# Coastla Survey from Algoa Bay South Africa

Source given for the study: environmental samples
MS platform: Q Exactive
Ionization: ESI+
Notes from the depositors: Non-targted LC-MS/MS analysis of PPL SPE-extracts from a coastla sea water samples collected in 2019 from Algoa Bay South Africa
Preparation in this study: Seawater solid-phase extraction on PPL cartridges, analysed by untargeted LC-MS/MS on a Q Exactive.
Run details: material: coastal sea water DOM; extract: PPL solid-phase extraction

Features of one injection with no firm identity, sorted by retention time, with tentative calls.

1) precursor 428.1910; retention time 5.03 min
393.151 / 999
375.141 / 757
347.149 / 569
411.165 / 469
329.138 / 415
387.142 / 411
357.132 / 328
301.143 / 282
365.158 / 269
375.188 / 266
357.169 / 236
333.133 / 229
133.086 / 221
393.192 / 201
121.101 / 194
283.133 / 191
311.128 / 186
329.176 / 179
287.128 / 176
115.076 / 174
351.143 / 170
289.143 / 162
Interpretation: Likely formula C20H26O9 ([M+NH4]+, ion C20H30NO9+).

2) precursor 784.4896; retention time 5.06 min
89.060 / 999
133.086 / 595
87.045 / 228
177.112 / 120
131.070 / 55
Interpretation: Likely HO-PEG17-OH, OCCOCCOCCOCCOCCOCCOCCOCCOCCOCCOCCOCCOCCOCCOCCOCCOCCO (C34H70O18, [M+NH4]+). Class: Organooxygen compounds.
Annotated peaks: 177.112 = C8H17O4+; 133.086 = C6H13O3+; 131.070 = C6H11O3+; 89.060 = C4H9O2+; 87.045 = C4H7O2+
Possible structures for C34H70O18 [M+NH4]+ (probability): HO-PEG17-OH, OCCOCCOCCOCCOCCOCCOCCOCCOCCOCCOCCOCCOCCOCCOCCOCCOCCO 87%; not listed 13%

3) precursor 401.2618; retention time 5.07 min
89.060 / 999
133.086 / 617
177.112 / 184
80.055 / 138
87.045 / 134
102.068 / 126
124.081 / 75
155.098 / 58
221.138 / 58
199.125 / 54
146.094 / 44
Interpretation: By mass alone: 133.086 C6H13O3+, 89.060 C4H9O2+, 87.045 C4H7O2+. Commonly read as 133.086 (polyethylene glycol unit), 89.060 (polyethylene glycol unit), though other structures fit.

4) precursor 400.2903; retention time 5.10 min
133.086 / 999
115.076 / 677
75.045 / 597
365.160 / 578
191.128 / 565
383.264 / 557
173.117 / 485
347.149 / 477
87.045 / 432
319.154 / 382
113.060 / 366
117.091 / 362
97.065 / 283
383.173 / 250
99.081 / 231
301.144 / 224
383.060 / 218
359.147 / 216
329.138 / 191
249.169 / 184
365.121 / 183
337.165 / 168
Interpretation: Tentatively CC(O)COC(C)COCC(COCC(C)OC(C)CO)OCC(C)O or a related isomer (C18H38O8, [M+NH4]+).
Annotated peaks: 383.264 = C18H39O8+ (NH3 lost); 191.128 = C9H19O4+; 173.117 = C9H17O3+; 133.086 = C6H13O3+; 117.091 = C6H13O2+; 115.076 = C6H11O2+; 113.060 = C6H9O2+; 99.081 = C6H11O+; 97.065 = C6H9O+; 87.045 = C4H7O2+; 75.045 = C3H7O2+

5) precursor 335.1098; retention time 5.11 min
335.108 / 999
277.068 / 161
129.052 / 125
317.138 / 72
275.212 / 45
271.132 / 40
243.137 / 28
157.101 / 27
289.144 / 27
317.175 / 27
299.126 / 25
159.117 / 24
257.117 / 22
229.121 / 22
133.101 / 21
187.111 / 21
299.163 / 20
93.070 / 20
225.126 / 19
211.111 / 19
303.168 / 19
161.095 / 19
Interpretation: By mass alone: 133.101 C10H13+, 93.070 C7H9+.

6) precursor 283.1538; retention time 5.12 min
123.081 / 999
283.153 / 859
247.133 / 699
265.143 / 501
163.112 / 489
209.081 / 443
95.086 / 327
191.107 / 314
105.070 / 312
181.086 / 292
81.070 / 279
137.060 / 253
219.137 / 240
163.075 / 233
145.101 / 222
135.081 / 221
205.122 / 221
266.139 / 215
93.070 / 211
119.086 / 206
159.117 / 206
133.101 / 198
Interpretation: Precursor loses H2O to 265.143, 2 H2O to 247.133. By mass alone: 135.081 C9H11O+, 133.101 C10H13+, 123.081 C8H11O+, 119.086 C9H11+, 105.070 C8H9+, 95.086 C7H11+, 93.070 C7H9+, 81.070 C6H9+.

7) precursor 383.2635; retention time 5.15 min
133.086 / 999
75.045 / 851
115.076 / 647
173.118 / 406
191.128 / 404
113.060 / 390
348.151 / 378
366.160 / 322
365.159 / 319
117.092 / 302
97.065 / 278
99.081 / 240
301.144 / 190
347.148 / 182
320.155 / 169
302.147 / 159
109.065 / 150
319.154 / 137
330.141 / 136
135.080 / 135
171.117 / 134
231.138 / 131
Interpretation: Likely formula C18H38O8 ([M+H]+, ion C18H39O8+).
Annotated peaks: 191.128 = C9H19O4+; 173.118 = C9H17O3+; 171.117 = C13H15+; 135.080 = C9H11O+; 133.086 = C6H13O3+; 117.092 = C6H13O2+; 115.076 = C6H11O2+; 113.060 = C6H9O2+; 109.065 = C7H9O+; 99.081 = C6H11O+; 97.065 = C6H9O+; 75.045 = C3H7O2+

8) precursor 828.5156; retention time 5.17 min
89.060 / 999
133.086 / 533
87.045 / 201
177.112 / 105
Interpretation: Likely OCCOCCOCCOCCOCCOCCOCCOCCOCCOCCOCCOCCOCCOCCOCCOCCOCCOCCO (C36H74O19, [M+NH4]+). Class: Organooxygen compounds.
Annotated peaks: 177.112 = C8H17O4+; 133.086 = C6H13O3+; 89.060 = C4H9O2+; 87.045 = C4H7O2+
Possible structures for C36H74O19 [M+NH4]+ (probability): OCCOCCOCCOCCOCCOCCOCCOCCOCCOCCOCCOCCOCCOCCOCCOCCOCCOCCO 70%; not listed 30%

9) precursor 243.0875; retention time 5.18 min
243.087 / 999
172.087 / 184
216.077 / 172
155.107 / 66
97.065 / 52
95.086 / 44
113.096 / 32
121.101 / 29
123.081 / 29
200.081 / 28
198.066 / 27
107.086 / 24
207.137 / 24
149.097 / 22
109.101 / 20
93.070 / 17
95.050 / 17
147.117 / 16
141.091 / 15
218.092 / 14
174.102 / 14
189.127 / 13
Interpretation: Likely lumichrome, Cc1cc2nc3[nH]c(=O)[nH]c(=O)c3nc2cc1C or a close isomer (C12H10N4O2, [M+H]+).
Annotated peaks: 243.087 = precursor; 216.077 = C11H10N3O2+ (HCN lost); 198.066 = C11H8N3O+ (CH3NO lost); 172.087 = C10H10N3+ (C2HNO2 lost); 95.050 = C6H7O+

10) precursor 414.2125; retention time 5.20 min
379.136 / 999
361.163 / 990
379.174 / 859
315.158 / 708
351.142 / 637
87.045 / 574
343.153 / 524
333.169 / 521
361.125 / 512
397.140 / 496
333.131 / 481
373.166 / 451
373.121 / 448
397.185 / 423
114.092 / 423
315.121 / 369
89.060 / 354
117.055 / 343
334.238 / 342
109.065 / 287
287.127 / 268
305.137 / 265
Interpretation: Composition C20H32NO8+; not identified further. A better scan would help confirm this.

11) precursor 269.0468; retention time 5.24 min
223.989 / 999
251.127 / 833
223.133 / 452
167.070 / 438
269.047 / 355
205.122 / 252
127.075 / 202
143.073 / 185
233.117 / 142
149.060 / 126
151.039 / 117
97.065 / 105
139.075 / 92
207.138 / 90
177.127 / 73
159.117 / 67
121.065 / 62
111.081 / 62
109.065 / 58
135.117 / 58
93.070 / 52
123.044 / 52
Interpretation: Ion formula probably C12H16BrN2+. What was isolated is the M+2 isotope of that ion.

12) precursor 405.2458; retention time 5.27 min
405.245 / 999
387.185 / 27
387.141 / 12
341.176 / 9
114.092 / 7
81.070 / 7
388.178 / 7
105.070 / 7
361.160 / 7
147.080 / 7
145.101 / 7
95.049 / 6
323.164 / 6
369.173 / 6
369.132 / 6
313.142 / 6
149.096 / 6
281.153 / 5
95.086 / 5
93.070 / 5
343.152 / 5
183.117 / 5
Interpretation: Ion formula probably C18H38NaO8+. Another ion of the same compound would help confirm this.

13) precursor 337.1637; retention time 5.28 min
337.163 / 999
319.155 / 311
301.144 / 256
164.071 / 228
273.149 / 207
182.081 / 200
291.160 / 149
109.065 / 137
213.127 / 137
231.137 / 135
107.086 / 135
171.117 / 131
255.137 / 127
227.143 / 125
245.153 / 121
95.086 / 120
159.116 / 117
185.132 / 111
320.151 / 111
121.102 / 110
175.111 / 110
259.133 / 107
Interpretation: Precursor loses H2O to 319.155, 2 H2O to 301.144, CH2O2 to 291.160, CH2O2 + H2O to 273.149. By mass alone: 171.117 C13H15+, 121.102 C9H13+, 109.065 C7H9O+, 107.086 C8H11+, 95.086 C7H11+.

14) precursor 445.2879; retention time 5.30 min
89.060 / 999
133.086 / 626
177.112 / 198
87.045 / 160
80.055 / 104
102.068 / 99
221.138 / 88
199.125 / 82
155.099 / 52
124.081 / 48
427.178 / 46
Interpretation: By mass alone: 133.086 C6H13O3+, 89.060 C4H9O2+, 87.045 C4H7O2+. Commonly read as 133.086 (polyethylene glycol unit), 89.060 (polyethylene glycol unit), though other structures fit.

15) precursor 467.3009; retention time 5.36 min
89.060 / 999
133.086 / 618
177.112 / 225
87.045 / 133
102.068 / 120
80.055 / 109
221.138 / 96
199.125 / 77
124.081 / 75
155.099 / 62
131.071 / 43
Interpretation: Candidate ion formulas, none certain: C26H43O7+, score 0.23. By mass alone: 133.086 C6H13O3+, 89.060 C4H9O2+, 87.045 C4H7O2+. Commonly read as 133.086 (polyethylene glycol unit), 89.060 (polyethylene glycol unit), though other structures fit.

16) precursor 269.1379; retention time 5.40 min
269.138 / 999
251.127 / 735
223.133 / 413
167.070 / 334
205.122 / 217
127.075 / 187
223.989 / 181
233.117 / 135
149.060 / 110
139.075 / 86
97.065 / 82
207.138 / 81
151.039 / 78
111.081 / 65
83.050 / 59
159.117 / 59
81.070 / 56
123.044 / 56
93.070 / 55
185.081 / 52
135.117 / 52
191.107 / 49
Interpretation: Likely formula C14H20O5 ([M+H]+, ion C14H21O5+).
Annotated peaks: 269.138 = precursor; 233.117 = C14H17O3+ (2 H2O lost); 223.133 = C13H19O3+ (CH2O2 lost); 207.138 = C13H19O2+ (CH2O3 lost); 205.122 = C13H17O2+ (CH2O2 + H2O lost); 191.107 = C12H15O2+ (C2H6O3 lost); 185.081 = C9H13O4+ (C5H8O lost); 167.070 = C9H11O3+; 159.117 = C12H15+; 151.039 = C8H7O3+; 149.060 = C9H9O2+; 139.075 = C8H11O2+; 135.117 = C10H15+; 127.075 = C7H11O2+; 123.044 = C7H7O2+; 111.081 = C7H11O+; 97.065 = C6H9O+; 93.070 = C7H9+; 83.050 = C5H7O+; 81.070 = C6H9+

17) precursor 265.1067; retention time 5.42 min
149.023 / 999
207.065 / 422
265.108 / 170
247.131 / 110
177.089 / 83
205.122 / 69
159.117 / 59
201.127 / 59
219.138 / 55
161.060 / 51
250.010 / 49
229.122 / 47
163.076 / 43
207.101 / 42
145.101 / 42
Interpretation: Likely formula C14H16O5 ([M+H]+, ion C14H17O5+).
Annotated peaks: 265.108 = precursor; 207.065 = C11H11O4+ (C3H6O lost); 163.076 = C10H11O2+; 161.060 = C10H9O2+; 159.117 = C12H15+; 149.023 = C8H5O3+; 145.101 = C11H13+

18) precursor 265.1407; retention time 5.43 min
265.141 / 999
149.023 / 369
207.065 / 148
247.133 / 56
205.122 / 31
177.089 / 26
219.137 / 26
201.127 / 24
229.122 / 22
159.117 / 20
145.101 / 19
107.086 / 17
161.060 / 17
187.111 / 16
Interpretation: Composition C13H22NaO4+; not identified further. Another ion of the same compound would help confirm this.

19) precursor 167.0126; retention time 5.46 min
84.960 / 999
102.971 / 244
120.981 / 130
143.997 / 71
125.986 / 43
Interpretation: Likely inorganic or metal-containing ion.

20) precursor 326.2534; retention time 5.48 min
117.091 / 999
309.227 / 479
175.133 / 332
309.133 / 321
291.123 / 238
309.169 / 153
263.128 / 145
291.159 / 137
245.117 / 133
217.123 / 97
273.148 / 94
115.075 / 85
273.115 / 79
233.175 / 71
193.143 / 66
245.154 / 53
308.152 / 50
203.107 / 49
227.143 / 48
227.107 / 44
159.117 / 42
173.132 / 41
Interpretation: Likely formula C15H32O6 ([M+NH4]+, ion C15H36NO6+).

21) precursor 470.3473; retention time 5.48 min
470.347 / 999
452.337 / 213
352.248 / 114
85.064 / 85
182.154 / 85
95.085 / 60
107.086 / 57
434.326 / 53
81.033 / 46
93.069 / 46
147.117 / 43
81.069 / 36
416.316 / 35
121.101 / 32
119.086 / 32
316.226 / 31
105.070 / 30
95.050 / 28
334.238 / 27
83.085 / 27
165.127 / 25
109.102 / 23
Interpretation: Tentatively CCCCC(O)C(O)C=CC=C(CCCCC1NC(C)CCCC1CC(=O)O)CC(O)CO or a related isomer (C26H47NO6, [M+H]+).
Annotated peaks: 470.347 = precursor; 452.337 = C26H46NO5+ (H2O lost); 434.326 = C26H44NO4+ (2 H2O lost); 416.316 = C26H42NO3+ (3 H2O lost); 352.248 = C20H34NO4+; 182.154 = C11H20NO+; 165.127 = C11H17O+; 147.117 = C11H15+; 121.101 = C9H13+; 119.086 = C9H11+; 109.102 = C8H13+; 107.086 = C8H11+; 105.070 = C8H9+; 95.085 = C7H11+; 95.050 = C6H7O+; 93.069 = C7H9+; 85.064 = C5H9O+; 83.085 = C6H11+; 81.069 = C6H9+; 81.033 = C5H5O+
Possible structures for C26H47NO6 [M+H]+ (probability): CCCCC(O)C(O)C=CC=C(CCCCC1NC(C)CCCC1CC(=O)O)CC(O)CO 34%; not listed 66%

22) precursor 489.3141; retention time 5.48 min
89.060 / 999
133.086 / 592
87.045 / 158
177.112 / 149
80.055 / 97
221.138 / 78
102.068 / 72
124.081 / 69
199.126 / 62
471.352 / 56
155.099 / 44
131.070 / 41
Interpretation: By mass alone: 133.086 C6H13O3+, 89.060 C4H9O2+, 87.045 C4H7O2+. Commonly read as 133.086 (polyethylene glycol unit), 89.060 (polyethylene glycol unit), though other structures fit.
